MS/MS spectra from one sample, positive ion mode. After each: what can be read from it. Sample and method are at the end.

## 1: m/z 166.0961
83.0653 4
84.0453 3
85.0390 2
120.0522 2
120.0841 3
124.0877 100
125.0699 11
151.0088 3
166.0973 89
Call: Ion C8H12N3O+, likely [M+H]+ of C8H11N3O; structure open. tR 8.8 min.

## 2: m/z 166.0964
83.0612 7
84.0459 5
85.0682 3
122.0570 2
123.0665 2
124.0873 82 C6H10N3+
125.0696 5
137.1065 2
148.0362 3
148.0898 6
149.0353 3
166.0973 100 C8H12N3O+ precursor
Call: Ion C8H12N3O+, likely [M+H]+ of C8H11N3O; structure open. This scan alone may not settle the call. Estimated probability 0.90. tR 8.9 min.

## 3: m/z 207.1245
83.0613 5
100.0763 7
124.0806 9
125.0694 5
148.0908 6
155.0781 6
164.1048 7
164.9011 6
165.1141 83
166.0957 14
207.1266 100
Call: Precursor loses C2H2O to 165.1141. Fragments with one fitting formula: 100.0763 C5H10NO+. Candidate ion formulas, none certain: C10H15N4O+, score 0.13. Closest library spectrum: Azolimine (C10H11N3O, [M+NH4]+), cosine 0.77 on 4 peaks; too weak to name it. tR 8.9 min.

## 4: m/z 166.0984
84.0379 2
106.0687 2
109.0654 2
120.0552 1
120.0818 2
124.0869 58 C6H10N3+
125.0650 1
125.0828 2
126.0661 4 C5H8N3O+
127.0497 3
137.1121 2
148.0812 3
166.0976 100 C8H12N3O+ precursor
Call: Ion C8H12N3O+, likely [M+H]+ of C8H11N3O; structure open. Estimated probability 0.80. tR 8.9 min.
Possible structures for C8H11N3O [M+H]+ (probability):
  N-(2,4-diaminophenyl)acetamide, CC(=O)Nc1ccc(N)cc1N, p=6%
  CC(=O)Nc1ccc(C)c(N)n1 (in silico), p=5%
  CC(=O)Nc1nc(N)ccc1C (in silico), p=4%
  CC(=O)Nc1cc(C)cc(N)n1 (in silico), p=4%
  something else, p=81%

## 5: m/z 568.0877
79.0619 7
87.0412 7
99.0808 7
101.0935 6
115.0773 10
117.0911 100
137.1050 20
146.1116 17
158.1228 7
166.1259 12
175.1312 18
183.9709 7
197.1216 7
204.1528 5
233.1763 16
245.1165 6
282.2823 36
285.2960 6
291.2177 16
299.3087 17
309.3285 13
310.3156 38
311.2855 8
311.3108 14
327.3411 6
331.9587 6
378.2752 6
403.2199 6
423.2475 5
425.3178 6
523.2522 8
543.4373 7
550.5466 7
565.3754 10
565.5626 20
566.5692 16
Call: Fragments with one fitting formula: 117.0911 C6H13O2+, 99.0808 C6H11O+. No confident formula. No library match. tR 9.0 min.

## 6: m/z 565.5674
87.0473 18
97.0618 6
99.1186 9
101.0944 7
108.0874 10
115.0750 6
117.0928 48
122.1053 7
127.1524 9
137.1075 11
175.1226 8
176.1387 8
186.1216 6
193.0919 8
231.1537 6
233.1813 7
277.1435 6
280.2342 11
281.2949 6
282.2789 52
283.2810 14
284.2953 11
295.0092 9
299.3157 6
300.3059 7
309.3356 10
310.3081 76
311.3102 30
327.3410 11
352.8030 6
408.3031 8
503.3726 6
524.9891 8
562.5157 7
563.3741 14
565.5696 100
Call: Ion formula probably C36H73N2O2+. This scan alone may not settle the call. tR 9.0 min.

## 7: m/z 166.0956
84.0452 3 C4H6NO+
107.0629 2
123.0132 1
123.0818 2
124.0372 2
124.0628 2
124.0871 54 C6H10N3+
125.0698 9 C6H9N2O+
125.0896 4
148.0761 2
166.0974 100 C8H12N3O+ precursor
Call: Ion C8H12N3O+, likely [M+H]+ of C8H11N3O; structure open. Estimated probability 0.88. tR 9.0 min.
Possible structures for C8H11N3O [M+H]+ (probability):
  CC(=O)Nc1ccc(C)c(N)n1 (in silico), p=8%
  CC(=O)Nc1cc(C)cc(N)n1 (in silico), p=4%
  CC(=O)Nc1nc(N)ccc1C (in silico), p=3%
  something else, p=85%

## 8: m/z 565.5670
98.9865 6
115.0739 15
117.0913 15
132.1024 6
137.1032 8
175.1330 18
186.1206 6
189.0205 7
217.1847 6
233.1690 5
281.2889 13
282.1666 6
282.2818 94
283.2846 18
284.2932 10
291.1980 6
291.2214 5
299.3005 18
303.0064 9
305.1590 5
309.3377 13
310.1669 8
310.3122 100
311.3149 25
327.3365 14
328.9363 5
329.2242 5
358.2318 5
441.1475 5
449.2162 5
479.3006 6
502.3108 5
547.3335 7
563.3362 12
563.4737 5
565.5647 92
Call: Ion formula probably C36H73N2O2+. tR 9.0 min.

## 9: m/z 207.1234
83.0594 15 C4H7N2+
124.0869 9 C6H10N3+
137.0810 5 C6H9N4+
148.0861 25 C8H10N3+
149.0732 4
150.0647 14
151.1237 4
165.1140 36 C8H13N4+
166.1014 23
207.1246 100 C10H15N4O+ precursor
Call: Ion C10H15N4O+, likely [M+H]+ of C10H14N4O; structure open. Estimated probability 0.79. tR 9.0 min.

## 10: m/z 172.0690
86.0941 5
130.0604 100 C4H8N3O2+
131.0663 10
132.0523 14
154.1229 6
172.0710 17 C6H10N3O3+ precursor
Call: Ion C6H10N3O3+, likely [M+H]+ of C6H9N3O3; structure open. Estimated probability 0.80. tR 9.0 min.

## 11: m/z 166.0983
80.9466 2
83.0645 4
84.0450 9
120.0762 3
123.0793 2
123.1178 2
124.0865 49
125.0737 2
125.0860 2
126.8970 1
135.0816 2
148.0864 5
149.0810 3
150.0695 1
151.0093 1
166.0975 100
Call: Precursor loses C2H2O to 124.0865. Fragments with one fitting formula: 148.0864 C8H10N3+, 124.0865 C6H10N3+, 84.0450 C4H6NO+. Candidate ion formulas, none certain: C8H12N3O+, score 0.47. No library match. tR 9.0 min.

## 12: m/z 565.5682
83.0859 2
87.0436 2
89.0641 2
99.0827 5
99.1142 2
101.0723 2
108.0872 2
117.0916 12 C6H13O2+
127.1467 2
137.1063 3 C8H13N2+
146.1108 3
175.1305 11
190.9072 2
264.2333 2
281.2984 12
282.2799 50 C18H36NO+
283.2830 10
284.2846 4
291.1979 3
299.3068 18 C18H39N2O+
300.3042 2
303.1690 2
309.3273 10 C20H41N2+
310.3111 56 C20H40NO+
311.3176 12
312.3275 2
327.3360 13 C20H43N2O+
328.3332 3
330.3460 2
349.2785 3
448.0853 3
467.3232 2
476.0132 2
547.5485 2
563.3737 11
565.5654 100 C36H73N2O2+ precursor
Call: [M+H]+ of C36H72N2O2; probably N-[2-(hexadecanoylamino)ethyl]octadecanamide, CCCCCCCCCCCCCCCCCC(=O)NCCNC(=O)CCCCCCCCCCCCCCC or a near isomer. Estimated probability 0.70. tR 9.1 min.
Possible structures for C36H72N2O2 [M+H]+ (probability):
  N-[2-(hexadecanoylamino)ethyl]octadecanamide, CCCCCCCCCCCCCCCCCC(=O)NCCNC(=O)CCCCCCCCCCCCCCC, p=70%
  something else, p=30%

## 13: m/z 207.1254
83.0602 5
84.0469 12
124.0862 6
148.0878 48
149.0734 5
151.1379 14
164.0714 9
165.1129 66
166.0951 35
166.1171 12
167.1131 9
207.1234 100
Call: Ion formula probably C10H15N4O+. This scan alone may not settle the call. tR 9.1 min.

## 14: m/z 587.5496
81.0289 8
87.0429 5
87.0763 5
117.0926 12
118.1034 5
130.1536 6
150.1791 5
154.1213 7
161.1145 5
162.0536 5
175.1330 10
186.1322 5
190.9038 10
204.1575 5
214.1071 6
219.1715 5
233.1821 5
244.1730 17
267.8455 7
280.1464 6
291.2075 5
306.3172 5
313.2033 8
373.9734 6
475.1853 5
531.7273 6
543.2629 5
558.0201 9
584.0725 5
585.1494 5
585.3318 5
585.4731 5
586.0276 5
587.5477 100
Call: Ion formula C36H72N2NaO2+; adduct and structure open. Another ion of the same compound would help confirm this. tR 9.1 min.

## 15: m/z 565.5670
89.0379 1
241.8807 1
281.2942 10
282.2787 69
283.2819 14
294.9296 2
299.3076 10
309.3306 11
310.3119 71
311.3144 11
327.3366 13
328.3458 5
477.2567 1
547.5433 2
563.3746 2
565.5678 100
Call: Ion formula C36H73N2O2+; adduct and structure open. This scan alone may not settle the call. tR 9.1 min.

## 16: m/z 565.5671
117.0910 2
281.2959 13 C18H37N2+
282.2798 57 C18H36NO+
283.2852 10
284.2887 1
299.3074 12
309.3251 8 C20H41N2+
310.3113 49 C20H40NO+
311.3115 14
312.3107 1
327.3346 14 C20H43N2O+
328.3434 4
329.3415 2
547.5511 2
563.3768 2
565.5674 100 C36H73N2O2+ precursor
Call: [M+H]+ of C36H72N2O2; probably N-[2-(hexadecanoylamino)ethyl]octadecanamide, CCCCCCCCCCCCCCCCCC(=O)NCCNC(=O)CCCCCCCCCCCCCCC or a near isomer. Class: Fatty Acyls. Estimated probability 0.73. tR 9.1 min.
Possible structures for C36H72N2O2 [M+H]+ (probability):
  N-[2-(hexadecanoylamino)ethyl]octadecanamide, CCCCCCCCCCCCCCCCCC(=O)NCCNC(=O)CCCCCCCCCCCCCCC, p=73%
  something else, p=27%

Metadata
Species: Homo sapiens
Instrument: maXis impact HD
Preparation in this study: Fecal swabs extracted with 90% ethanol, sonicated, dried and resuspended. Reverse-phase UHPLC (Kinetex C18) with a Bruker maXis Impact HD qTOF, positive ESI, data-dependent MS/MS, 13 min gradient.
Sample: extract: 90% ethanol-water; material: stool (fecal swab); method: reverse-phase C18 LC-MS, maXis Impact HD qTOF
Data set: American Gut Phase 1 - Metabolomics
Tags: human, stool, fecal, metabolome
